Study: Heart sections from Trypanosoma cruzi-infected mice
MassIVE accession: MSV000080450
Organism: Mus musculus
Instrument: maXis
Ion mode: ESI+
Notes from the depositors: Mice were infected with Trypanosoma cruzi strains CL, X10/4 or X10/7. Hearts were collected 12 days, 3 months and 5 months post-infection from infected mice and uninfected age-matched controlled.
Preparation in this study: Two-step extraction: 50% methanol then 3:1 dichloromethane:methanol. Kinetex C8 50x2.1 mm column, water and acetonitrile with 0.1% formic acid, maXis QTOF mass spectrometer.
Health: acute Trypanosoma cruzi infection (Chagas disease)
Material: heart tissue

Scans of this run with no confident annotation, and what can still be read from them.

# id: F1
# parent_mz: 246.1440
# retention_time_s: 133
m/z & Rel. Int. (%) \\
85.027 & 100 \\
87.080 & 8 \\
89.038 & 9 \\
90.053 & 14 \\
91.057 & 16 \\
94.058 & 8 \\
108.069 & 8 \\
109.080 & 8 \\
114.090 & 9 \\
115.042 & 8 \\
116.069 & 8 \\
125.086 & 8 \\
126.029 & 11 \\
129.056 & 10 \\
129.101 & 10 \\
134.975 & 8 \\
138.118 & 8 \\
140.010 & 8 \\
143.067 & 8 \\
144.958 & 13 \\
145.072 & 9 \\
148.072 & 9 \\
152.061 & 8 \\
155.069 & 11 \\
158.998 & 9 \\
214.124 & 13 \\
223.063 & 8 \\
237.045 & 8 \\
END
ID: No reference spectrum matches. Formula candidates: C10H20N3O4+ (64% of fragment height). Small ions: 116.069 C5H10NO2+, 90.053 C3H8NO2+.

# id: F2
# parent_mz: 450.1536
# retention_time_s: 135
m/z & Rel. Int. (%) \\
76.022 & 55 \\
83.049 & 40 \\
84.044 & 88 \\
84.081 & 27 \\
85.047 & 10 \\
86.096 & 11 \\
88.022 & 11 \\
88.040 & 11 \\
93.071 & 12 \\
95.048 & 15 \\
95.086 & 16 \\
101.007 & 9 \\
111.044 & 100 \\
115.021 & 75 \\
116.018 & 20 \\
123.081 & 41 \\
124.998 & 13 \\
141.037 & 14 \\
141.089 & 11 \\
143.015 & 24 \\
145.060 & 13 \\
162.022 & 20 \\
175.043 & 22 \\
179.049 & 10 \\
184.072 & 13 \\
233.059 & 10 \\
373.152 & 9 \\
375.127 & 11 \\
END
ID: Likely formula C17H27N3O9S ([M+H]+, ion C17H28N3O9S+). Confidence 0.88.
Fragment ions: m/z 76.022 C2H6NS+; m/z 83.049 C5H7O+; m/z 84.044 C4H6NO+; m/z 84.081 C5H10N+; m/z 86.096 C5H12N+; m/z 88.022 C3H6NS+; m/z 88.040 C3H6NO2+; m/z 93.071 C7H9+; m/z 95.048 C6H7O+; m/z 95.086 C7H11+; m/z 111.044 C6H7O2+; m/z 115.021 C5H7OS+; m/z 116.018 C4H6NOS+; m/z 123.081 C8H11O+; m/z 124.998 C4HN2O3+; m/z 141.037 C7H9OS+; m/z 143.015 C6H7O2S+; m/z 145.060 C5H9N2O3+; m/z 162.022 C5H8NO3S+; m/z 175.043 C7H11O3S+

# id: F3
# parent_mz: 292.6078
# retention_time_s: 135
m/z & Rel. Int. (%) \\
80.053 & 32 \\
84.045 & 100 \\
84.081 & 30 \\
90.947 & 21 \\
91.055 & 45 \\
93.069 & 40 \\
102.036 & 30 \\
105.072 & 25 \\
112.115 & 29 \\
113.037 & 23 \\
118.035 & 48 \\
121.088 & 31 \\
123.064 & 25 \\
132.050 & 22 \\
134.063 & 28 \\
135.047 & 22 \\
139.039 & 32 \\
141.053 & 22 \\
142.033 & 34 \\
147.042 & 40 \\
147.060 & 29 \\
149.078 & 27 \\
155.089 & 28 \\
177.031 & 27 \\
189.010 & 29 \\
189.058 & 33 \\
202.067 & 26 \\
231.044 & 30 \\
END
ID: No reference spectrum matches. No formula scored well. Small ions: 84.081 C5H10N+, 84.045 C4H6NO+. Possible markers: 84.081 (lysine or pipecolate immonium), 84.045 (glutamate or glutamine fragment).

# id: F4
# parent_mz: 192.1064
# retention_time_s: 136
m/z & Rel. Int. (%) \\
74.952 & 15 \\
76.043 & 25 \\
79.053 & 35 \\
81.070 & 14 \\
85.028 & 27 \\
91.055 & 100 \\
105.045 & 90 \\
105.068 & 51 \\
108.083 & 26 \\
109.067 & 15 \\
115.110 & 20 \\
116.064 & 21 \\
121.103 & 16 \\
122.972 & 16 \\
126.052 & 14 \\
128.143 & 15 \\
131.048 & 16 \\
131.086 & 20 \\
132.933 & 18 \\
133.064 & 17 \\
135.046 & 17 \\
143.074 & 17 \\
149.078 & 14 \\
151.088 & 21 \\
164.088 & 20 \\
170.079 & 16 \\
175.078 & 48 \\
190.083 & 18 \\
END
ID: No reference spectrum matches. No formula scored well. Small ions: 128.143 C8H18N+.

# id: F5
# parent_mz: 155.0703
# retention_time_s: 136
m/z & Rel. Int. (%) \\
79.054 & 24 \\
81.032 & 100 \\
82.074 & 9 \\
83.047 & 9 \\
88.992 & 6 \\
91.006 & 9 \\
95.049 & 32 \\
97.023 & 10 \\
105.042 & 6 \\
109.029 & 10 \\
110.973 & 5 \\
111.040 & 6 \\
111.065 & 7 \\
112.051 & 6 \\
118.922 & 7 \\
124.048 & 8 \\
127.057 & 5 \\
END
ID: Likely formula C8H10O3 ([M+H]+, ion C8H11O3+). Confidence 0.77.
Fragment ions: m/z 79.054 C6H7+ loss of C2H4O3; m/z 81.032 C5H5O+ loss of C3H6O2; m/z 83.047 C5H7O+ loss of C3H4O2; m/z 95.049 C6H7O+ loss of C2H4O2; m/z 109.029 C6H5O2+ loss of C2H6O
Ranked candidates for C8H10O3 [M+H]+: 5% methyl 3-(furan-2-yl)propanoate, COC(=O)CCc1ccco1; 5% methyl 3-(furan-3-yl)propanoate, COC(=O)CCc1ccoc1; 90% not listed

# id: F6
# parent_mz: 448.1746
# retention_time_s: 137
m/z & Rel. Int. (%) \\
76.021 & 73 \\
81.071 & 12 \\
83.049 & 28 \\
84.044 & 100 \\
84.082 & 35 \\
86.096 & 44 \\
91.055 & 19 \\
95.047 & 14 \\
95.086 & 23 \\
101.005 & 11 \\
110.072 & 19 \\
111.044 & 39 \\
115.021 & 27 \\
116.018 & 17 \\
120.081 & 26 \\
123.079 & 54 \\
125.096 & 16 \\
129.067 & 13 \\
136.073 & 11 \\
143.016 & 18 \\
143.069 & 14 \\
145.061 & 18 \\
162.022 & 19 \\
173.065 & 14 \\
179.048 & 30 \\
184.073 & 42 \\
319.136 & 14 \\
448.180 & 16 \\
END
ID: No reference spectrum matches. No formula scored well. Small ions: 120.081 C8H10N+, 95.086 C7H11+, 91.055 C7H7+, 86.096 C5H12N+, 84.082 C5H10N+, 84.044 C4H6NO+, 81.071 C6H9+. Possible markers: 120.081 (phenylalanine immonium), 91.055 (benzyl or tropylium), 84.082 (lysine or pipecolate immonium).

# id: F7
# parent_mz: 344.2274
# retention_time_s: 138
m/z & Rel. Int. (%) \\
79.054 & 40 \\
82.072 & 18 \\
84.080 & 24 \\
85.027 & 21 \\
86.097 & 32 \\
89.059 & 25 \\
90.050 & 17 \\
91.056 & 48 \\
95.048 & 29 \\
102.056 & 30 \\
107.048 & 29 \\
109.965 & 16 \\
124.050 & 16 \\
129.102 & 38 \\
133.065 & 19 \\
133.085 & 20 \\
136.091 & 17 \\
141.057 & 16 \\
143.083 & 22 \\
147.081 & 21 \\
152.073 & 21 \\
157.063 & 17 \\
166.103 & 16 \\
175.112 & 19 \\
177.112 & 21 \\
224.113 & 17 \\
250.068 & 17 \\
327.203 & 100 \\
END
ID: Best ion formula, uncertain: C14H34NO8+. This scan alone may not settle the call. Confidence 0.87.
Fragment ions: m/z 79.054 C6H7+; m/z 89.059 C4H9O2+; m/z 91.056 C7H7+; m/z 95.048 C6H7O+; m/z 107.048 C7H7O+; m/z 133.065 C9H9O+; m/z 133.085 C6H13O3+; m/z 147.081 C10H11O+; m/z 157.063 C11H9O+; m/z 175.112 C12H15O+; m/z 177.112 C8H17O4+; m/z 327.203 C14H31O8+ loss of NH3

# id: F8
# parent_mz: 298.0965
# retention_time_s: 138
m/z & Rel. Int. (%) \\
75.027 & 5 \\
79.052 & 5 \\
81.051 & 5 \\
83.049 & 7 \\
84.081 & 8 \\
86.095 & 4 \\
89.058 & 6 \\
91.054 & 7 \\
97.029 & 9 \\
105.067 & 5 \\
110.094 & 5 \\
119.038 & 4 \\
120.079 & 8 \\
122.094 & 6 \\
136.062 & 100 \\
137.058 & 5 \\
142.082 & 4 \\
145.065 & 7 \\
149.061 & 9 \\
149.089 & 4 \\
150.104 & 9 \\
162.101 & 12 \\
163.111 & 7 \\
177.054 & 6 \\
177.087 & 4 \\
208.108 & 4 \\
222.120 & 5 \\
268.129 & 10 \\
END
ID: [M+H]+ of C11H15N5O3S; a weak lead is 5'-methylthioadenosine, CSCC1OC(n2cnc3c(N)ncnc32)C(O)C1O or something close to it. Likely class: 5'-deoxyribonucleosides. Confidence 0.56.
Fragment ions: m/z 75.027 C3H7S+; m/z 83.049 C5H7O+; m/z 84.081 C5H10N+; m/z 91.054 C7H7+; m/z 97.029 C5H5O2+; m/z 105.067 C3H9N2O2+; m/z 120.079 C8H10N+; m/z 136.062 C5H6N5+; m/z 137.058 C8H9O2+; m/z 162.101 C9H12N3+; m/z 208.108 C10H14N3O2+ loss of CH2N2OS
Ranked candidates for C11H15N5O3S [M+H]+: 14% 5'-methylthioadenosine, CSCC1OC(n2cnc3c(N)ncnc32)C(O)C1O; 6% CSC1C(O)C(CO)OC1n1cnc2c(N)ncnc21; 3% 2-(6-aminopurin-9-yl)-5-(1-sulfanylethyl)oxolane-3,4-diol, CC(S)C1OC(n2cnc3c(N)ncnc32)C(O)C1O; 77% not listed

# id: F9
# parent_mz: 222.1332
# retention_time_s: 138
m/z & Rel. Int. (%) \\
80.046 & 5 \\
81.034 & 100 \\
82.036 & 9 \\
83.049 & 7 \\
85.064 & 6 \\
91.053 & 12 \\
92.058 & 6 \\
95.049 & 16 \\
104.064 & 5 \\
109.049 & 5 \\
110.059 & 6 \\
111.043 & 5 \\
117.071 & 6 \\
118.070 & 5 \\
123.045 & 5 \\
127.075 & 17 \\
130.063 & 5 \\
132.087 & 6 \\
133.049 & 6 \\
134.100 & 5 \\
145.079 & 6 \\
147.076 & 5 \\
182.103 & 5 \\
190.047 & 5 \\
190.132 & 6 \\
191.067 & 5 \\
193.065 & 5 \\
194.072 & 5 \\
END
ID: Best ion formula, uncertain: C9H20NO5+. This ion alone may not settle the call. Confidence 0.68.
Fragment ions: m/z 81.034 C5H5O+; m/z 83.049 C5H7O+; m/z 85.064 C5H9O+; m/z 91.053 C7H7+; m/z 95.049 C6H7O+; m/z 109.049 C3H9O4+; m/z 110.059 C6H8NO+; m/z 111.043 C6H7O2+; m/z 123.045 C7H7O2+ loss of C2H13NO3; m/z 127.075 C7H11O2+ loss of C2H9NO3; m/z 133.049 C5H9O4+ loss of C4H11NO; m/z 182.103 C6H16NO5+ loss of C3H4

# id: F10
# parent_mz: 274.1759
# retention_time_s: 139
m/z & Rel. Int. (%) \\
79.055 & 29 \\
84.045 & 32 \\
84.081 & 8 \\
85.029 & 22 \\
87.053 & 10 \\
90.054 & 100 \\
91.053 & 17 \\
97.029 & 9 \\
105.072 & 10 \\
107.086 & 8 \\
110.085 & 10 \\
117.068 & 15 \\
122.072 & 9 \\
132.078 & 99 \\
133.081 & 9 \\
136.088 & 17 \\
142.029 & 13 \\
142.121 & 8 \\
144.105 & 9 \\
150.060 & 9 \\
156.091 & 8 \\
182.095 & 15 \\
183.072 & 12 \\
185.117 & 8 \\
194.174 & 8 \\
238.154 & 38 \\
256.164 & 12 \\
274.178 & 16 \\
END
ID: Best ion formula, uncertain: C12H24N3O4+. Likely class: Carboxylic acids and derivatives. This scan alone may not settle the call. Confidence 0.82.
Fragment ions: m/z 79.055 C6H7+; m/z 84.045 C4H6NO+; m/z 84.081 C5H10N+; m/z 85.029 C4H5O2+; m/z 90.054 C3H8NO2+; m/z 91.053 C7H7+; m/z 97.029 C5H5O2+; m/z 107.086 C8H11+; m/z 122.072 C6H8N3+; m/z 132.078 C4H10N3O2+; m/z 142.121 C8H16NO+; m/z 185.117 C10H17O3+ loss of C2H7N3O; m/z 238.154 C12H20N3O2+ loss of 2 H2O; m/z 256.164 C12H22N3O3+ loss of H2O; m/z 274.178 C12H24N3O4+ precursor

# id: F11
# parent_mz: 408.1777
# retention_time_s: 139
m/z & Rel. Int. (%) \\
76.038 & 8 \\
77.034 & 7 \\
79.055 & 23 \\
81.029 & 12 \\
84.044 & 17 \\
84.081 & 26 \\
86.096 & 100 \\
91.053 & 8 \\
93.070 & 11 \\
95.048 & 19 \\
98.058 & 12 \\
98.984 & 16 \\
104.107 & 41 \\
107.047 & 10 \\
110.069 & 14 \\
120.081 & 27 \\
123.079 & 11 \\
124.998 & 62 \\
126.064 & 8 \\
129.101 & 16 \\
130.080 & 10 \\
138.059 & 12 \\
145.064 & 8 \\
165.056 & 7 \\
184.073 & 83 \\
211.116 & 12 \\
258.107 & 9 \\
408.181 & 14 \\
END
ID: Best ion formula, uncertain: C17H31NO8P+. Confidence 0.70.
Fragment ions: m/z 76.038 C2H6NO2+; m/z 79.055 C6H7+; m/z 84.044 C4H6NO+; m/z 84.081 C5H10N+; m/z 86.096 C5H12N+; m/z 91.053 C7H7+; m/z 93.070 C7H9+; m/z 95.048 C6H7O+; m/z 98.984 H4O4P+; m/z 104.107 C5H14NO+; m/z 120.081 C8H10N+; m/z 123.079 C8H11O+; m/z 145.064 C10H9O+; m/z 165.056 C9H9O3+; m/z 184.073 C5H15NO4P+; m/z 258.107 C8H21NO6P+; m/z 408.181 C17H31NO8P+ precursor

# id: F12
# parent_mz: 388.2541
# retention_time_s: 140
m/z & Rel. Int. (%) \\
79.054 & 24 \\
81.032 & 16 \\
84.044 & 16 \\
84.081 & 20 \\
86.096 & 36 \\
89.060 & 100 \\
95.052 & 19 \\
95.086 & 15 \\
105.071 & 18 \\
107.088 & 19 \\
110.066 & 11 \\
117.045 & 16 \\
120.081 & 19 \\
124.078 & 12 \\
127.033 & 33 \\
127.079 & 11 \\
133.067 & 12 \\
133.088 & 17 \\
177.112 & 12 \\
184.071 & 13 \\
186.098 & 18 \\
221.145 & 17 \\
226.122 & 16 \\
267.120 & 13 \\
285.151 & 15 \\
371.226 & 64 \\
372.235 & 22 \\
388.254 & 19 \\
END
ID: Best ion formula, uncertain: C16H38NO9+. Confidence 0.58.
Fragment ions: m/z 79.054 C6H7+; m/z 81.032 C5H5O+; m/z 89.060 C4H9O2+; m/z 95.086 C7H11+; m/z 105.071 C8H9+; m/z 177.112 C8H17O4+; m/z 285.151 C11H25O8+; m/z 371.226 C16H35O9+ loss of NH3; m/z 388.254 C16H38NO9+ precursor

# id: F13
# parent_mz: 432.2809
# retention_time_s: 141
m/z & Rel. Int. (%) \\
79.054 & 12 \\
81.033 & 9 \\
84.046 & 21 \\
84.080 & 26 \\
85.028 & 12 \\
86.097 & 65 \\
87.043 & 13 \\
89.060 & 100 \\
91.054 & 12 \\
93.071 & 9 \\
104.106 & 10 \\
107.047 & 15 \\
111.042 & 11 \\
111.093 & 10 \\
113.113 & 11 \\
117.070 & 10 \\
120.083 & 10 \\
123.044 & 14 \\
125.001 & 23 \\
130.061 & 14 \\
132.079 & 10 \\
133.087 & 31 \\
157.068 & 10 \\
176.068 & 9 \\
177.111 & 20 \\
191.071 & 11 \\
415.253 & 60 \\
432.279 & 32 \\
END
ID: Best ion formula, uncertain: C18H42NO10+. This spectrum alone may not be enough to confirm it. Confidence 0.70.
Fragment ions: m/z 79.054 C6H7+; m/z 81.033 C5H5O+; m/z 85.028 C4H5O2+; m/z 87.043 C4H7O2+; m/z 89.060 C4H9O2+; m/z 91.054 C7H7+; m/z 93.071 C7H9+; m/z 107.047 C7H7O+; m/z 111.042 C6H7O2+; m/z 117.070 C9H9+; m/z 123.044 C7H7O2+; m/z 133.087 C6H13O3+; m/z 177.111 C8H17O4+; m/z 191.071 C11H11O3+; m/z 415.253 C18H39O10+ loss of NH3; m/z 432.279 C18H42NO10+ precursor

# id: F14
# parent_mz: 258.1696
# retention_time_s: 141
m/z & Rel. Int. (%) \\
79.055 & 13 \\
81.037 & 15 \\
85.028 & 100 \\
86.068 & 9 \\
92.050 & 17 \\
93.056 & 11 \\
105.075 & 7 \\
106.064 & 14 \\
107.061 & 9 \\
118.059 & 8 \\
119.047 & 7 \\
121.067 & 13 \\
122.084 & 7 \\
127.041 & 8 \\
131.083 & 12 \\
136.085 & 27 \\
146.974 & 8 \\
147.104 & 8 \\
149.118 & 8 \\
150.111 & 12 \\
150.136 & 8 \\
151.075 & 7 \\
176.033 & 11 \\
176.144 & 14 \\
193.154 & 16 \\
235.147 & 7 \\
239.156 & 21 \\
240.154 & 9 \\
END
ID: Best ion formula, uncertain: C13H24NO4+. Confidence 0.57.
Fragment ions: m/z 79.055 C6H7+; m/z 85.028 C4H5O2+; m/z 92.050 C6H6N+; m/z 106.064 C7H8N+; m/z 149.118 C7H17O3+; m/z 150.111 C6H16NO3+; m/z 176.144 C12H18N+ loss of CH6O4

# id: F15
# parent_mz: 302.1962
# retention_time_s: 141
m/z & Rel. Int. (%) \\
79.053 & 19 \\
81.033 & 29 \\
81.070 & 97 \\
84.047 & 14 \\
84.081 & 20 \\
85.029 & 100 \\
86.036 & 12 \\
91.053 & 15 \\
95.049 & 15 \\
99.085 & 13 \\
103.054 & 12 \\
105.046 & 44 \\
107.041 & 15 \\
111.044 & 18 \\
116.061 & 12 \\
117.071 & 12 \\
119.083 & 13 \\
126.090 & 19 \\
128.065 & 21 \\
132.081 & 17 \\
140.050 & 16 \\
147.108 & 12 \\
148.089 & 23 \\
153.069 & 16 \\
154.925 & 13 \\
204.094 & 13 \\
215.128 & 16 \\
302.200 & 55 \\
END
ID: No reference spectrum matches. No formula scored well. Small ions: 85.029 C4H5O2+, 84.081 C5H10N+. Possible markers: 84.081 (lysine or pipecolate immonium).

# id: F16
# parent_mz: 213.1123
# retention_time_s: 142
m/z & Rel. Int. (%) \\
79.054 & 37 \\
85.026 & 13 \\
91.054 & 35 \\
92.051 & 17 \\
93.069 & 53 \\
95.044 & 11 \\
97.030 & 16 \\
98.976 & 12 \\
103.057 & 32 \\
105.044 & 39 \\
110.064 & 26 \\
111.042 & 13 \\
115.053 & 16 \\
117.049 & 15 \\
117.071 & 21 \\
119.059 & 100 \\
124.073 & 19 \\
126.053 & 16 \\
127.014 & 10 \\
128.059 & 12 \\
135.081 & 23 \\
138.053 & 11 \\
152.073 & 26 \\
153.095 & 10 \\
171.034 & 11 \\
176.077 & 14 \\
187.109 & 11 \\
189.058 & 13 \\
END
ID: Likely formula C12H12N4 ([M+H]+, ion C12H13N4+). This scan alone may not settle the call. Confidence 0.77.
Fragment ions: m/z 79.054 C6H7+; m/z 91.054 C7H7+; m/z 93.069 C7H9+; m/z 105.044 C6H5N2+; m/z 115.053 C9H7+ loss of C3H6N4; m/z 117.071 C9H9+ loss of C3H4N4; m/z 119.059 C7H7N2+ loss of C5H6N2
Ranked candidates for C12H12N4 [M+H]+: 33% 4,4'-diaminoazobenzene, Nc1ccc(N=Nc2ccc(N)cc2)cc1; 17% (2-phenyldiazenylhydrazinyl)benzene, c1ccc(N=NNNc2ccccc2)cc1; 50% not listed

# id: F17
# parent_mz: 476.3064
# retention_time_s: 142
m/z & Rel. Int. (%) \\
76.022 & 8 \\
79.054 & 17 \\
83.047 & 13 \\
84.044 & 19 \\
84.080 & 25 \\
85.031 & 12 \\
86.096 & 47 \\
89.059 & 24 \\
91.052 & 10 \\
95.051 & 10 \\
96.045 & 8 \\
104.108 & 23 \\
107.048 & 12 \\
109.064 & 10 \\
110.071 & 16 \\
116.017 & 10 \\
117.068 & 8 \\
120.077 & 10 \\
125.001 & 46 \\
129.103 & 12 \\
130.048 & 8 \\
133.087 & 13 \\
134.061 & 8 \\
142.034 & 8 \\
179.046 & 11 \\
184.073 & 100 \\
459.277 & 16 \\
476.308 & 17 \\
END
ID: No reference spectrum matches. No formula scored well. Precursor loses NH3 to 459.277. Small ions: 104.108 C5H14NO+, 89.059 C4H9O2+, 86.096 C5H12N+, 84.080 C5H10N+. Possible markers: 104.108 (choline), 89.059 (polyethylene glycol unit), 84.080 (lysine or pipecolate immonium).

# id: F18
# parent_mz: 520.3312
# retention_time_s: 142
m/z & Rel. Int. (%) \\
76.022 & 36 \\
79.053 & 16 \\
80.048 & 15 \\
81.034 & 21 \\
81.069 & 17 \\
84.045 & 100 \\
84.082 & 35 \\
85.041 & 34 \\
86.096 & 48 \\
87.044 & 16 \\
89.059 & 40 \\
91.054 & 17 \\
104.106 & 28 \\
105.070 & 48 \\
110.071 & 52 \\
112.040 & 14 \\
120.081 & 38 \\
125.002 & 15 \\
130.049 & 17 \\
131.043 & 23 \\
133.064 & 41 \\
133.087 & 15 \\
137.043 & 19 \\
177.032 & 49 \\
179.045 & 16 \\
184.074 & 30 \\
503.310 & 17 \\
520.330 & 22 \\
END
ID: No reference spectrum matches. No formula scored well. Small ions: 120.081 C8H10N+, 112.040 C5H6NO2+, 104.106 C5H14NO+, 89.059 C4H9O2+, 87.044 C4H7O2+, 86.096 C5H12N+, 85.041 C3H5N2O+, 84.082 C5H10N+, 84.045 C4H6NO+. Possible markers: 120.081 (phenylalanine immonium), 104.106 (choline), 89.059 (polyethylene glycol unit).

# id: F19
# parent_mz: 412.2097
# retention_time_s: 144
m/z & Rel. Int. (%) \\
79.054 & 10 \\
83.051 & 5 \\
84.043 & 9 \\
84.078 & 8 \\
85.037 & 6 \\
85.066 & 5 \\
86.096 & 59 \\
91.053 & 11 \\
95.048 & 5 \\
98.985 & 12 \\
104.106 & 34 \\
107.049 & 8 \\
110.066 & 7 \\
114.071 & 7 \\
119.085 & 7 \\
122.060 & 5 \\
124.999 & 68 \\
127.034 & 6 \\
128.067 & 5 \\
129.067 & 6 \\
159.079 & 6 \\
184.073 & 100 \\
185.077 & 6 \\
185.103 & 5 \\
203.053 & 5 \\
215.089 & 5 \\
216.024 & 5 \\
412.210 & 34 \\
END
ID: A weak lead: LPC 9:1;O, C17H34NO8P, [M+H]+. Confidence 0.84.
Fragment ions: m/z 79.054 C6H7+; m/z 84.043 C4H6NO+; m/z 85.066 C5H9O+; m/z 86.096 C5H12N+; m/z 91.053 C7H7+; m/z 95.048 C6H7O+; m/z 98.985 H4O4P+; m/z 104.106 C5H14NO+; m/z 107.049 C7H7O+; m/z 119.085 C9H11+; m/z 122.060 C7H8NO+; m/z 124.999 C2H6O4P+; m/z 159.079 C11H11O+; m/z 184.073 C5H15NO4P+; m/z 215.089 C10H15O5+; m/z 412.210 C17H35NO8P+ precursor
